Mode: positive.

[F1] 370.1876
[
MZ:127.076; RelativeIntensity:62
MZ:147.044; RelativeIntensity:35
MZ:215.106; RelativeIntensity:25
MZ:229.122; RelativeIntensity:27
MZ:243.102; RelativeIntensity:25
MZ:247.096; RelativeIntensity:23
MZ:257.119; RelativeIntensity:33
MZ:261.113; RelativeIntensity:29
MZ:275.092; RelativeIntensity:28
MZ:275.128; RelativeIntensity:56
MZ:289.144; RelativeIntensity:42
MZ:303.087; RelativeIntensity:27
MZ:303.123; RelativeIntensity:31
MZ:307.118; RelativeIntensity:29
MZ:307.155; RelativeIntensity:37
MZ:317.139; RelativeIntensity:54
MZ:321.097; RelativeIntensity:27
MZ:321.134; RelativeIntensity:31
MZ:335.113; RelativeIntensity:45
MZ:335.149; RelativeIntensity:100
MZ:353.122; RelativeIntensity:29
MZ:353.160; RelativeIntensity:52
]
Likely calcium adduct ion: CaC17H32NO5+. (p = 0.62). Retention time: 226 s.

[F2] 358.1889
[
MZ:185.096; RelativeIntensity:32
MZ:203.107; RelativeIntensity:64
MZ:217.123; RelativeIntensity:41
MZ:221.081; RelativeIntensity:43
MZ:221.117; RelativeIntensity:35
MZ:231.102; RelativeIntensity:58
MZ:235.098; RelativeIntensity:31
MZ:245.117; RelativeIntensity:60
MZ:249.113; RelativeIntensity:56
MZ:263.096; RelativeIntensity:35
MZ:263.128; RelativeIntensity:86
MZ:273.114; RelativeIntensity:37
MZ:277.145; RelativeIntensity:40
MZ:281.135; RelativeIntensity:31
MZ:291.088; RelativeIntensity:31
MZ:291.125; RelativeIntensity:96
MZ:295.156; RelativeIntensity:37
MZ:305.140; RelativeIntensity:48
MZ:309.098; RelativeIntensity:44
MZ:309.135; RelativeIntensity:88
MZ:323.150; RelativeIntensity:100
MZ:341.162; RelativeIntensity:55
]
Likely calcium adduct ion: CaC16H32NO5+. (p = 0.62). Retention time: 242 s.

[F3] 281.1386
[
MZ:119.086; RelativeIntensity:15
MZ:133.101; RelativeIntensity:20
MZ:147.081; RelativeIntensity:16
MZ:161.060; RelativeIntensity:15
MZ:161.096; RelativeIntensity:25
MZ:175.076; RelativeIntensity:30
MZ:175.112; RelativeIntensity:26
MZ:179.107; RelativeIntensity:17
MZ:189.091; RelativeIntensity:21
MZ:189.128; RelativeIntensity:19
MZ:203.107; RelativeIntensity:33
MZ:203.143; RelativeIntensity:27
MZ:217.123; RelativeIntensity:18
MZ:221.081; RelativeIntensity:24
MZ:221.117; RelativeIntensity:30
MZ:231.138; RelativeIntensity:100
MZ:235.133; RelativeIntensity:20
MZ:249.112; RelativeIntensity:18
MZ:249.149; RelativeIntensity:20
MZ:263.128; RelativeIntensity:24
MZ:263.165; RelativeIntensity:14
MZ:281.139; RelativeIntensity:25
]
The ion is C15H21O5+. (p = 1.00). Retention time: 245 s.
Peaks:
281.139 C15H21O5+ precursor
263.128 C15H19O4+ loss of H2O
249.112 C14H17O4+ loss of CH4O
235.133 C14H19O3+ loss of CH2O2
221.117 C13H17O3+ loss of C2H4O2
221.081 C12H13O4+ loss of C3H8O
217.123 C14H17O2+ loss of CH2O2 + H2O
203.143 C14H19O+ loss of CH2O4
203.107 C13H15O2+ loss of C2H6O3
189.128 C13H17O+ loss of C2H4O4
189.091 C12H13O2+ loss of C3H8O3
179.107 C11H15O2+
175.112 C12H15O+
175.076 C11H11O2+
161.096 C11H13O+
161.060 C10H9O2+
147.081 C10H11O+
133.101 C10H13+
119.086 C9H11+

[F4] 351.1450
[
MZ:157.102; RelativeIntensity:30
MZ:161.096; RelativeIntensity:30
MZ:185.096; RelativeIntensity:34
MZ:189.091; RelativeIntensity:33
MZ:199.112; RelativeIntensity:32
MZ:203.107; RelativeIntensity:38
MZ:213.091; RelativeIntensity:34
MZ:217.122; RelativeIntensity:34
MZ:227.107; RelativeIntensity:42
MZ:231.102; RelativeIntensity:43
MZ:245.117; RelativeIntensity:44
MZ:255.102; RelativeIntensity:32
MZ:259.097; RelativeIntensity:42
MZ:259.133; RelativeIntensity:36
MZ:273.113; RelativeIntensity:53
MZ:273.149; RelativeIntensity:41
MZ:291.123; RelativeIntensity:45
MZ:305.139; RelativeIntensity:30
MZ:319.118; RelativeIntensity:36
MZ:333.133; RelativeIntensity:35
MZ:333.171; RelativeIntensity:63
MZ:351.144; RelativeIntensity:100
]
Likely formula C18H22O7 ([M+H]+, ion C18H23O7+). (p = 0.87). Retention time: 241 s.
Peaks:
351.144 C18H23O7+ precursor
333.133 C18H21O6+ loss of H2O
319.118 C17H19O6+ loss of CH4O
305.139 C17H21O5+ loss of CH2O2
291.123 C16H19O5+ loss of C2H4O2
273.149 C17H21O3+ loss of CH2O4
273.113 C16H17O4+ loss of C2H6O3
259.133 C16H19O3+ loss of C2H4O4
259.097 C15H15O4+ loss of C3H8O3
255.102 C16H15O3+ loss of C2H8O4
245.117 C15H17O3+
231.102 C14H15O3+
227.107 C15H15O2+
217.122 C14H17O2+
213.091 C14H13O2+
203.107 C13H15O2+
199.112 C14H15O+
189.091 C12H13O2+
185.096 C13H13O+
161.096 C11H13O+
157.102 C12H13+

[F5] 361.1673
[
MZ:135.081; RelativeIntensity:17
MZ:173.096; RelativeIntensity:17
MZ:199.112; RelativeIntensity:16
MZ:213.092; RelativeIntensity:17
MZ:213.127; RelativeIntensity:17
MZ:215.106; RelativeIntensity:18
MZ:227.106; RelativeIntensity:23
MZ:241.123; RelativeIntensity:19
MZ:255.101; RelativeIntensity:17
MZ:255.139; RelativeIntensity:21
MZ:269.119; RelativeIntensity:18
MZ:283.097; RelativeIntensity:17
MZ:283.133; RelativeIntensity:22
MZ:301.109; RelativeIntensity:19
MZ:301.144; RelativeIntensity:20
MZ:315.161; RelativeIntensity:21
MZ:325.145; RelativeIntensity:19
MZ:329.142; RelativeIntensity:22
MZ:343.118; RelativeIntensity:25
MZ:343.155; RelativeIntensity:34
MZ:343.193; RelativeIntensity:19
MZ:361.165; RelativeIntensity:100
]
Tentative composition C20H25O6+. (p = 0.77). Retention time: 245 s.
Peaks:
361.165 C20H25O6+ precursor
343.155 C20H23O5+ loss of H2O
329.142 C19H21O5+ loss of CH4O
325.145 C20H21O4+ loss of 2 H2O
315.161 C19H23O4+ loss of CH2O2
301.144 C18H21O4+ loss of C2H4O2
301.109 C17H17O5+ loss of C3H8O
283.133 C18H19O3+ loss of C2H6O3
283.097 C17H15O4+ loss of C3H10O2
269.119 C17H17O3+ loss of C3H8O3
255.139 C17H19O2+
241.123 C16H17O2+
227.106 C15H15O2+
215.106 C14H15O2+
213.127 C15H17O+
213.092 C14H13O2+
199.112 C14H15O+
173.096 C12H13O+
135.081 C9H11O+

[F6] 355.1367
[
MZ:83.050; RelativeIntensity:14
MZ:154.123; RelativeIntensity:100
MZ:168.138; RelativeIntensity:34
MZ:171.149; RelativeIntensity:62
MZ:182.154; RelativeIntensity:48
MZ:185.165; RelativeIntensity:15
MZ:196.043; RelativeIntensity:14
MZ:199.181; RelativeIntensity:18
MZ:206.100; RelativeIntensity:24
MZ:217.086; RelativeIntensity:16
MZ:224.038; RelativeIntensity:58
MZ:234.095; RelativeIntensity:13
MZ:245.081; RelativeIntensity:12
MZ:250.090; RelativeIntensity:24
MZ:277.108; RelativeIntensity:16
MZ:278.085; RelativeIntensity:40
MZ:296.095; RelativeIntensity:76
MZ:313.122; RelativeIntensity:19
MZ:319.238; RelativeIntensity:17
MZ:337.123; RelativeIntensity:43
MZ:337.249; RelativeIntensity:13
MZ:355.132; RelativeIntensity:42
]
Likely calcium adduct ion: CaC15H27N2O3S+. (p = 0.61). Retention time: 232 s.

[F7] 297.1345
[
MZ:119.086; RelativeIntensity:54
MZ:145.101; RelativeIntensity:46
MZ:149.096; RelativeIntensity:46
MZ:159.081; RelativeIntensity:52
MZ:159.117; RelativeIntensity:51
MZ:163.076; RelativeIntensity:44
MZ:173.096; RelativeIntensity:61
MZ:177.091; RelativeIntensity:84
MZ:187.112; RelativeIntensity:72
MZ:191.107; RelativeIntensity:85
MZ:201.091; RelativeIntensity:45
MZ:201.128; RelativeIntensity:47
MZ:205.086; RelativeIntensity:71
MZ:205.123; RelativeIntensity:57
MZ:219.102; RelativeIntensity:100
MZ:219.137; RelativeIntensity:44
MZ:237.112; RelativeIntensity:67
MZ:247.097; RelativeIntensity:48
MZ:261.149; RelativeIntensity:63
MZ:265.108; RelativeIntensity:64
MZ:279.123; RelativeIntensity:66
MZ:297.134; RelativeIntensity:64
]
Likely formula C15H20O6 ([M+H]+, ion C15H21O6+). (p = 0.80). Retention time: 236 s.
Peaks:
297.134 C15H21O6+ precursor
279.123 C15H19O5+ loss of H2O
265.108 C14H17O5+ loss of CH4O
247.097 C14H15O4+ loss of CH6O2
237.112 C13H17O4+ loss of C2H4O2
219.102 C13H15O3+ loss of C2H6O3
205.123 C13H17O2+ loss of C2H4O4
205.086 C12H13O3+ loss of C3H8O3
201.128 C14H17O+ loss of CH4O5
201.091 C13H13O2+ loss of C2H8O4
191.107 C12H15O2+
187.112 C13H15O+
177.091 C11H13O2+
173.096 C12H13O+
163.076 C10H11O2+
159.117 C12H15+
159.081 C11H11O+
149.096 C10H13O+
145.101 C11H13+
119.086 C9H11+

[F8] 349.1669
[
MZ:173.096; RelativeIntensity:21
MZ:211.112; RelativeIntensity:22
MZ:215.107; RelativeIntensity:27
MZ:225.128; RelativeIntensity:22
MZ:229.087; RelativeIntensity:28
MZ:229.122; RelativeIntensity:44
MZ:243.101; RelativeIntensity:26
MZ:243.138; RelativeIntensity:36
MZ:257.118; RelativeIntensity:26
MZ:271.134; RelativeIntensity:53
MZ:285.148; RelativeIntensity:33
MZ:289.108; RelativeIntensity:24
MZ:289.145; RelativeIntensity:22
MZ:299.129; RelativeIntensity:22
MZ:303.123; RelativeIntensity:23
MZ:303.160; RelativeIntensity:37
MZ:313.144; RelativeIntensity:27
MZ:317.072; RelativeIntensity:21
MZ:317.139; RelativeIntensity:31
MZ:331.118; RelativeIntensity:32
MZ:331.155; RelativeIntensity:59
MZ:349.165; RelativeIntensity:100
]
Likely formula C19H24O6 ([M+H]+, ion C19H25O6+). (p = 0.71). Retention time: 235 s.
Peaks:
349.165 C19H25O6+ precursor
331.155 C19H23O5+ loss of H2O
317.139 C18H21O5+ loss of CH4O
313.144 C19H21O4+ loss of 2 H2O
303.160 C18H23O4+ loss of CH2O2
303.123 C17H19O5+ loss of C2H6O
299.129 C18H19O4+ loss of CH6O2
289.145 C17H21O4+ loss of C2H4O2
289.108 C16H17O5+ loss of C3H8O
285.148 C18H21O3+ loss of CH2O2 + H2O
271.134 C17H19O3+ loss of C2H6O3
257.118 C16H17O3+ loss of C3H8O3
243.138 C16H19O2+
229.122 C15H17O2+
229.087 C14H13O3+
225.128 C16H17O+
215.107 C14H15O2+
211.112 C15H15O+
173.096 C12H13O+

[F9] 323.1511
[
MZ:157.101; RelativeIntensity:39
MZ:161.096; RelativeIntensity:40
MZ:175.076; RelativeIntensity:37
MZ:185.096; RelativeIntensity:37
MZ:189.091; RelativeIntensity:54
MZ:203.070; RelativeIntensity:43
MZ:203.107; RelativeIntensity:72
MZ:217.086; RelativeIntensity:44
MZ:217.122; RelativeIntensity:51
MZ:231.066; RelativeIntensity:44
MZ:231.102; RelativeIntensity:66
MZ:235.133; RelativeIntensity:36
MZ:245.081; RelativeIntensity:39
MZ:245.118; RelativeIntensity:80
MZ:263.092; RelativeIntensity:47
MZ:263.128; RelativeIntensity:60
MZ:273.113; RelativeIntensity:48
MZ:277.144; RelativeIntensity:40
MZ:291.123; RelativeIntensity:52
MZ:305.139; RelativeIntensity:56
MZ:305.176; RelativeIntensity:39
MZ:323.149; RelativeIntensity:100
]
Likely formula C17H22O6 ([M+H]+, ion C17H23O6+). (p = 0.88). Retention time: 240 s.
Peaks:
323.149 C17H23O6+ precursor
305.139 C17H21O5+ loss of H2O
291.123 C16H19O5+ loss of CH4O
277.144 C16H21O4+ loss of CH2O2
273.113 C16H17O4+ loss of CH6O2
263.128 C15H19O4+ loss of C2H4O2
263.092 C14H15O5+ loss of C3H8O
245.118 C15H17O3+ loss of C2H6O3
245.081 C14H13O4+ loss of C3H10O2
235.133 C14H19O3+ loss of C3H4O3
231.102 C14H15O3+ loss of C3H8O3
217.122 C14H17O2+
217.086 C13H13O3+
203.107 C13H15O2+
203.070 C12H11O3+
189.091 C12H13O2+
185.096 C13H13O+
175.076 C11H11O2+
161.096 C11H13O+
157.101 C12H13+

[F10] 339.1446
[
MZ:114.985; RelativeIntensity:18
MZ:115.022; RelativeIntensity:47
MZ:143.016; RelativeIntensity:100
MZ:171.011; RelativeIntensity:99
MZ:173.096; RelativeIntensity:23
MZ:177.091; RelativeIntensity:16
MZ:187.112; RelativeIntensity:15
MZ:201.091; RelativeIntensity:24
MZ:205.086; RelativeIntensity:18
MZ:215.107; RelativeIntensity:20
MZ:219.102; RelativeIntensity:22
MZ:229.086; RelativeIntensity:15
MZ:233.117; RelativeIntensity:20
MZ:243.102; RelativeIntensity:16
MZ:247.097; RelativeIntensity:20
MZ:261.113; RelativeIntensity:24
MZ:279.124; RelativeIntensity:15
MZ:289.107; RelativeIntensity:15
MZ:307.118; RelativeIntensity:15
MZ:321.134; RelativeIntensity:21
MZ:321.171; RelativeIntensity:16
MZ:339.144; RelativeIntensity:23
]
Likely calcium adduct ion: CaC11H27N2O7+. (p = 0.55). Retention time: 233 s.

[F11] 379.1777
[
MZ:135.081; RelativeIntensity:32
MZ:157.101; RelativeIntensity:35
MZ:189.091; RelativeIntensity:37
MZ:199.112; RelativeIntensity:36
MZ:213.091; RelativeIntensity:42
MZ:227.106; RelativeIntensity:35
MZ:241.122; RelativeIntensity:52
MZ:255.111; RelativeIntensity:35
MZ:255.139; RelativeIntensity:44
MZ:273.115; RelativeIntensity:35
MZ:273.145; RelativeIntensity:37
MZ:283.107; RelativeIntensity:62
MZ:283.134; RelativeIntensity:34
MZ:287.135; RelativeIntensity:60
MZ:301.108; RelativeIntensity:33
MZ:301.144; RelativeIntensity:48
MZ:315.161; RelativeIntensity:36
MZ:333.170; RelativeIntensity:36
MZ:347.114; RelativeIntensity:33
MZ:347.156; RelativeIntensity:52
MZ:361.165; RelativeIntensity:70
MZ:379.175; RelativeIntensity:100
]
The ion is C20H27O7+. A better scan would help confirm this. (p = 0.94). Retention time: 243 s.
Peaks:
379.175 C20H27O7+ precursor
361.165 C20H25O6+ loss of H2O
333.170 C19H25O5+ loss of CH2O2
315.161 C19H23O4+ loss of CH2O2 + H2O
301.144 C18H21O4+ loss of C2H6O3
301.108 C17H17O5+ loss of C3H10O2
283.134 C18H19O3+ loss of C2H8O4
273.115 C16H17O4+
255.139 C17H19O2+
241.122 C16H17O2+
227.106 C15H15O2+
213.091 C14H13O2+
199.112 C14H15O+
189.091 C12H13O2+
157.101 C12H13+
135.081 C9H11O+

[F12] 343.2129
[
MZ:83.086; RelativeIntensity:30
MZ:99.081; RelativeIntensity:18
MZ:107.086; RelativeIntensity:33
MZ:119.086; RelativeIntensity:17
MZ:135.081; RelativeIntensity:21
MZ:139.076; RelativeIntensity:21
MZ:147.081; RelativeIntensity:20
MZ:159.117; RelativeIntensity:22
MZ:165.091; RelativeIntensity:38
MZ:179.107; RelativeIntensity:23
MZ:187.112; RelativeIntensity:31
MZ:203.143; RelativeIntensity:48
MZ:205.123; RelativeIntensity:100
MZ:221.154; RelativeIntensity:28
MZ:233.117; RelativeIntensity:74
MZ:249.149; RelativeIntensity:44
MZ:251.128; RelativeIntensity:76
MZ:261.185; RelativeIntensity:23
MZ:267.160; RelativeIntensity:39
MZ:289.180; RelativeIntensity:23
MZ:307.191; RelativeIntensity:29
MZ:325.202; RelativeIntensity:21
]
Tentative composition C18H31O6+. (p = 0.81). Retention time: 229 s.
Peaks:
325.202 C18H29O5+ loss of H2O
307.191 C18H27O4+ loss of 2 H2O
289.180 C18H25O3+ loss of 3 H2O
267.160 C15H23O4+ loss of C3H8O2
261.185 C17H25O2+ loss of CH6O4
249.149 C15H21O3+ loss of C3H10O3
221.154 C14H21O2+
187.112 C13H15O+
179.107 C11H15O2+
165.091 C10H13O2+
159.117 C12H15+
147.081 C10H11O+
139.076 C8H11O2+
135.081 C9H11O+
119.086 C9H11+
107.086 C8H11+
99.081 C6H11O+
83.086 C6H11+

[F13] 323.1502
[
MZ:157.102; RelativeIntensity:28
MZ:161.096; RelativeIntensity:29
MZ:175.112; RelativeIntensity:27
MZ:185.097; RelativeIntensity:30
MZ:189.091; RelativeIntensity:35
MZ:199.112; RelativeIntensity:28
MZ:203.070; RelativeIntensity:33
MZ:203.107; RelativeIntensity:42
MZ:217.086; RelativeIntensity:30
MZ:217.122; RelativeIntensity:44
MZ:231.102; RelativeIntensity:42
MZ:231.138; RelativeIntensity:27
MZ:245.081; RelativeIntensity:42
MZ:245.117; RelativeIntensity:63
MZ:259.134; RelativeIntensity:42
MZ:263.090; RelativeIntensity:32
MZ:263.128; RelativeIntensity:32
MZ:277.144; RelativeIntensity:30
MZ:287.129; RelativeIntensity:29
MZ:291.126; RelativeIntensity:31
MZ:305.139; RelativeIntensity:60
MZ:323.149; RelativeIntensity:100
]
Likely formula C17H22O6 ([M+H]+, ion C17H23O6+). (p = 0.86). Retention time: 225 s.
Peaks:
323.149 C17H23O6+ precursor
305.139 C17H21O5+ loss of H2O
291.126 C16H19O5+ loss of CH4O
287.129 C17H19O4+ loss of 2 H2O
277.144 C16H21O4+ loss of CH2O2
263.128 C15H19O4+ loss of C2H4O2
259.134 C16H19O3+ loss of CH2O2 + H2O
245.117 C15H17O3+ loss of C2H6O3
245.081 C14H13O4+ loss of C3H10O2
231.138 C15H19O2+ loss of C2H4O4
231.102 C14H15O3+ loss of C3H8O3
217.122 C14H17O2+
217.086 C13H13O3+
203.107 C13H15O2+
203.070 C12H11O3+
199.112 C14H15O+
189.091 C12H13O2+
185.097 C13H13O+
175.112 C12H15O+
161.096 C11H13O+
157.102 C12H13+

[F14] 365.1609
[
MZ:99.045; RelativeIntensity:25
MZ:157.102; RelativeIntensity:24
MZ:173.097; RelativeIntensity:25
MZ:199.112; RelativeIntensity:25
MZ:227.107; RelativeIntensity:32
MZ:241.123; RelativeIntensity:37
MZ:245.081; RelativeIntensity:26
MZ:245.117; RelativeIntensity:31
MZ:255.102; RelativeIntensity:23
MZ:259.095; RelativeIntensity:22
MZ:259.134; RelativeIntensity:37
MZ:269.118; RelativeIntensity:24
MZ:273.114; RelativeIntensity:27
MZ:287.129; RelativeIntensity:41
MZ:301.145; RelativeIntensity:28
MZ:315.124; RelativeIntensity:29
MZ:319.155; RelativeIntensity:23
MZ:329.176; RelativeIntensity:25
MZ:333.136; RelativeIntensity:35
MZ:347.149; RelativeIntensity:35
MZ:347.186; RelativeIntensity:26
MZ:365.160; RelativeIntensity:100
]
Likely formula C19H24O7 ([M+H]+, ion C19H25O7+). (p = 0.86). Retention time: 236 s.
Peaks:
365.160 C19H25O7+ precursor
347.149 C19H23O6+ loss of H2O
333.136 C18H21O6+ loss of CH4O
319.155 C18H23O5+ loss of CH2O2
315.124 C18H19O5+ loss of CH6O2
301.145 C18H21O4+ loss of CH2O2 + H2O
287.129 C17H19O4+ loss of C2H6O3
273.114 C16H17O4+ loss of C3H8O3
269.118 C17H17O3+ loss of C2H8O4
259.134 C16H19O3+
255.102 C16H15O3+
245.117 C15H17O3+
245.081 C14H13O4+
241.123 C16H17O2+
227.107 C15H15O2+
199.112 C14H15O+
173.097 C12H13O+
157.102 C12H13+
99.045 C5H7O2+

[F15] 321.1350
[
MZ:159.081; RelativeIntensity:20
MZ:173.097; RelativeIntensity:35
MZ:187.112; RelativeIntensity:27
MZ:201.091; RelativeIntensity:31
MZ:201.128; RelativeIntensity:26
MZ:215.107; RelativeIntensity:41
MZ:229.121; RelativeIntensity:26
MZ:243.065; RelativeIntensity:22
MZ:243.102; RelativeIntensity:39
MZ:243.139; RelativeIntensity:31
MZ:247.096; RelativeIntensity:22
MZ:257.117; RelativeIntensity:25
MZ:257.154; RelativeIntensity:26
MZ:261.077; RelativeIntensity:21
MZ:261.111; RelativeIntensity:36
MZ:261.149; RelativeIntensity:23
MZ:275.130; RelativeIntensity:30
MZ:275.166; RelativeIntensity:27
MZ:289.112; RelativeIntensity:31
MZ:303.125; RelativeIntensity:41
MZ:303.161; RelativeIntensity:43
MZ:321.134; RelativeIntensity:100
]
Tentative composition C17H21O6+. A better scan would help confirm this. (p = 0.84). Retention time: 234 s.
Peaks:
321.134 C17H21O6+ precursor
303.125 C17H19O5+ loss of H2O
275.130 C16H19O4+ loss of CH2O2
261.077 C14H13O5+ loss of C3H8O
257.117 C16H17O3+ loss of CH2O2 + H2O
247.096 C14H15O4+ loss of C3H6O2
243.139 C16H19O2+ loss of CH2O4
243.102 C15H15O3+ loss of C2H6O3
243.065 C14H11O4+ loss of C3H10O2
215.107 C14H15O2+
201.128 C14H17O+
201.091 C13H13O2+
187.112 C13H15O+
173.097 C12H13O+
159.081 C11H11O+

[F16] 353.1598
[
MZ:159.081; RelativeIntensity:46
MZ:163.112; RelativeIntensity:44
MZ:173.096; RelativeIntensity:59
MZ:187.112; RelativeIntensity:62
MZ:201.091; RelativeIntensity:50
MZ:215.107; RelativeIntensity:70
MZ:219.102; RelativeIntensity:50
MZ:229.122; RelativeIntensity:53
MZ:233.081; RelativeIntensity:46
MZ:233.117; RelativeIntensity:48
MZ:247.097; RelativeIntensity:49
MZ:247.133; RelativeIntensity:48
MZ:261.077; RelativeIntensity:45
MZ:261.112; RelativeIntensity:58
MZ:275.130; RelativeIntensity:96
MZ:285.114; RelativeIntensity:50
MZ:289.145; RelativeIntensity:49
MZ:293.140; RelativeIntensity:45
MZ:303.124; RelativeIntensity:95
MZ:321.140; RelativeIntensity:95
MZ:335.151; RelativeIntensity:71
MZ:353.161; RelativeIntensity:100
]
Likely formula C18H24O7 ([M+H]+, ion C18H25O7+). (p = 0.84). Retention time: 241 s.
Peaks:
353.161 C18H25O7+ precursor
335.151 C18H23O6+ loss of H2O
303.124 C17H19O5+ loss of CH6O2
293.140 C16H21O5+ loss of C2H4O2
289.145 C17H21O4+ loss of CH2O2 + H2O
285.114 C17H17O4+ loss of CH8O3
275.130 C16H19O4+ loss of C2H6O3
261.112 C15H17O4+ loss of C3H8O3
247.133 C15H19O3+
247.097 C14H15O4+
233.117 C14H17O3+
233.081 C13H13O4+
229.122 C15H17O2+
219.102 C13H15O3+
215.107 C14H15O2+
201.091 C13H13O2+
187.112 C13H15O+
173.096 C12H13O+
163.112 C11H15O+
159.081 C11H11O+

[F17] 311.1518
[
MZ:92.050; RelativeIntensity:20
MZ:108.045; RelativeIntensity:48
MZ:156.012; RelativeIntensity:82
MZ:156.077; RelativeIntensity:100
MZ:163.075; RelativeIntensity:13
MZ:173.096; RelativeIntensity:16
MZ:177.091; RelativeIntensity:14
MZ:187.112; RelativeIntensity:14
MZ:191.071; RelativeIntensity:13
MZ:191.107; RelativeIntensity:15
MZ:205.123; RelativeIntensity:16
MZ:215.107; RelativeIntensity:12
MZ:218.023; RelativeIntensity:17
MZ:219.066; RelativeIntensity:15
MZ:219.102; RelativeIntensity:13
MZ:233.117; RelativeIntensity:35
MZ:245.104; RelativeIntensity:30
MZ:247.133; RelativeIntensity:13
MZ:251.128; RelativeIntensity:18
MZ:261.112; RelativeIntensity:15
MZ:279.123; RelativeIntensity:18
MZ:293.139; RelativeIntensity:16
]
Possibly a dimer of the ion at 156.077. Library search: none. No formula scored well. Fragments with one fitting formula: 156.077 C6H10N3O2+, 92.050 C6H6N+. Retention time: 242 s.

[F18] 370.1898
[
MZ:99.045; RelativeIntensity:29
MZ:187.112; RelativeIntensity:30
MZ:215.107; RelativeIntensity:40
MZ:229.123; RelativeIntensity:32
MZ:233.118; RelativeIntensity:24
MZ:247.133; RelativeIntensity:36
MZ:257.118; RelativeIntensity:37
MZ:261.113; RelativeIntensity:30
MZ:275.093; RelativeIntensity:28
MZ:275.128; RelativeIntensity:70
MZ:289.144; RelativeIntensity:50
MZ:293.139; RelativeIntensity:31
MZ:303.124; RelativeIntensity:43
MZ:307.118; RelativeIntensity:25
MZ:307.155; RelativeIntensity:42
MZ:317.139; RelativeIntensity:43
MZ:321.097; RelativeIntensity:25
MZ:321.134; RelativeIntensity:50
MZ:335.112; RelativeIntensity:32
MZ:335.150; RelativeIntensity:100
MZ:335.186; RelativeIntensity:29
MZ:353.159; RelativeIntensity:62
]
Likely calcium adduct ion: CaC17H32NO5+. (p = 0.62). Retention time: 239 s.

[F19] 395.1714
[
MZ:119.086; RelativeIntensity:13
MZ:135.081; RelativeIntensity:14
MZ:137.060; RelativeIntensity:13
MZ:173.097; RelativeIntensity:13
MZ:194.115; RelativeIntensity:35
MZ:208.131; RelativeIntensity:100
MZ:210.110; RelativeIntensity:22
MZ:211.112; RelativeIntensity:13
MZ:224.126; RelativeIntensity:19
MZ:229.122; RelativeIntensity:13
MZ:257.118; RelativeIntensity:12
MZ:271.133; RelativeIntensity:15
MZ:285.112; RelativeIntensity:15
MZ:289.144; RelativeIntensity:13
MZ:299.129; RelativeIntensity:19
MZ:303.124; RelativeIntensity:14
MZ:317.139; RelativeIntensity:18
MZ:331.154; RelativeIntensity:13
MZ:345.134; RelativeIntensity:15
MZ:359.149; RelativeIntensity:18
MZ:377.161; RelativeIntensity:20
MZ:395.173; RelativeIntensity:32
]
Tentative composition C20H27O8+. (p = 0.81). Retention time: 230 s.
Peaks:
395.173 C20H27O8+ precursor
377.161 C20H25O7+ loss of H2O
359.149 C20H23O6+ loss of 2 H2O
345.134 C19H21O6+ loss of CH6O2
331.154 C19H23O5+ loss of CH2O2 + H2O
317.139 C18H21O5+ loss of C2H6O3
303.124 C17H19O5+ loss of C3H8O3
299.129 C18H19O4+ loss of C2H8O4
289.144 C17H21O4+
285.112 C17H17O4+
271.133 C17H19O3+
257.118 C16H17O3+
229.122 C15H17O2+
211.112 C15H15O+
173.097 C12H13O+
137.060 C8H9O2+
135.081 C9H11O+
119.086 C9H11+

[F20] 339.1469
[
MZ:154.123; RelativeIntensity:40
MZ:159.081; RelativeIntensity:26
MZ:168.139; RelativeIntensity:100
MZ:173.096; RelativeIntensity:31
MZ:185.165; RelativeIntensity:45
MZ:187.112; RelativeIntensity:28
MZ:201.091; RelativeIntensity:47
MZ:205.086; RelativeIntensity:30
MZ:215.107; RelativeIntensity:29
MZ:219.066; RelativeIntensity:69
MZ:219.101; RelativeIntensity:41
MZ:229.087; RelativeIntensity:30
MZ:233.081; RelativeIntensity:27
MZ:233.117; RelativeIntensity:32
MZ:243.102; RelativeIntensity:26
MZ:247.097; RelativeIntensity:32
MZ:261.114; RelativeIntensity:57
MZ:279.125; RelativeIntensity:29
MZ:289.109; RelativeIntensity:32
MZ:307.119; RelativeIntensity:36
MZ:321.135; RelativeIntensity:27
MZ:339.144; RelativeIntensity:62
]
Likely formula C17H22O7 ([M+H]+, ion C17H23O7+). (p = 0.84). Retention time: 239 s.
Peaks:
339.144 C17H23O7+ precursor
321.135 C17H21O6+ loss of H2O
307.119 C16H19O6+ loss of CH4O
289.109 C16H17O5+ loss of CH6O2
279.125 C15H19O5+ loss of C2H4O2
261.114 C15H17O4+ loss of C2H6O3
247.097 C14H15O4+ loss of C3H8O3
243.102 C15H15O3+ loss of C2H8O4
233.117 C14H17O3+
233.081 C13H13O4+
229.087 C14H13O3+
219.101 C13H15O3+
219.066 C12H11O4+
215.107 C14H15O2+
205.086 C12H13O3+
201.091 C13H13O2+
187.112 C13H15O+
173.096 C12H13O+
159.081 C11H11O+

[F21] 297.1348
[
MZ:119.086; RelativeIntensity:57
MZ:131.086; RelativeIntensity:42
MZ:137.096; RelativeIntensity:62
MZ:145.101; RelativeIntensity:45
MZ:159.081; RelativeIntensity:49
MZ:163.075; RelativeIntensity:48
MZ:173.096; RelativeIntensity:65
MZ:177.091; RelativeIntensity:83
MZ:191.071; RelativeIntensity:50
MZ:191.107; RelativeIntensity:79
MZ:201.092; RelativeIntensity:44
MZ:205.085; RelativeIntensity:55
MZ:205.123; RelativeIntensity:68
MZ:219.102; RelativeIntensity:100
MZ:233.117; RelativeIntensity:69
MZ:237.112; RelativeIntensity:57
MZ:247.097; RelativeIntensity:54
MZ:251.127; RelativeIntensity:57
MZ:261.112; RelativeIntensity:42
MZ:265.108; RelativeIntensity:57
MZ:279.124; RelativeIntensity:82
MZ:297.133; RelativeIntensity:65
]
Likely formula C15H20O6 ([M+H]+, ion C15H21O6+). (p = 0.80). Retention time: 225 s.
Peaks:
297.133 C15H21O6+ precursor
279.124 C15H19O5+ loss of H2O
265.108 C14H17O5+ loss of CH4O
261.112 C15H17O4+ loss of 2 H2O
251.127 C14H19O4+ loss of CH2O2
247.097 C14H15O4+ loss of CH6O2
237.112 C13H17O4+ loss of C2H4O2
233.117 C14H17O3+ loss of CH2O2 + H2O
219.102 C13H15O3+ loss of C2H6O3
205.123 C13H17O2+ loss of C2H4O4
201.092 C13H13O2+ loss of C2H8O4
191.107 C12H15O2+
191.071 C11H11O3+
177.091 C11H13O2+
173.096 C12H13O+
163.075 C10H11O2+
159.081 C11H11O+
145.101 C11H13+
137.096 C9H13O+
131.086 C10H11+
119.086 C9H11+

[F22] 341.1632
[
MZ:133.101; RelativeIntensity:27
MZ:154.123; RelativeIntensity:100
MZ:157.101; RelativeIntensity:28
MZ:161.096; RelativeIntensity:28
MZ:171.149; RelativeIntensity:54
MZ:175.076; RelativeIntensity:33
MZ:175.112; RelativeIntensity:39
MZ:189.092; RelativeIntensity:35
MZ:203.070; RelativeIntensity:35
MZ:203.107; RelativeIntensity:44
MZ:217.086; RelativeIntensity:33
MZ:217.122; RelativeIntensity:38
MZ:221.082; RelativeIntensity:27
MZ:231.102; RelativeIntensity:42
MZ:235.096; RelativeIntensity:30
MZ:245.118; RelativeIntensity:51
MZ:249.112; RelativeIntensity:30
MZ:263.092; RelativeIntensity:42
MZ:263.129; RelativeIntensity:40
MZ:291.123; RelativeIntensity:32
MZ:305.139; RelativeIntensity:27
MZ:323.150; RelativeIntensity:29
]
Reads as metal adduct ion. (p = 0.54). Retention time: 225 s.

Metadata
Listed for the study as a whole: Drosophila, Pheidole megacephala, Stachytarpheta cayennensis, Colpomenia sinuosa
Mass spectrometer: Q Exactive
Sample metadata: material: seawater dissolved organic matter; extract: methanol (100%); method: C18 reverse phase, positive mode, Q Exactive; latitude and longitude as deposited: 21.63 N, 158.04 W
Data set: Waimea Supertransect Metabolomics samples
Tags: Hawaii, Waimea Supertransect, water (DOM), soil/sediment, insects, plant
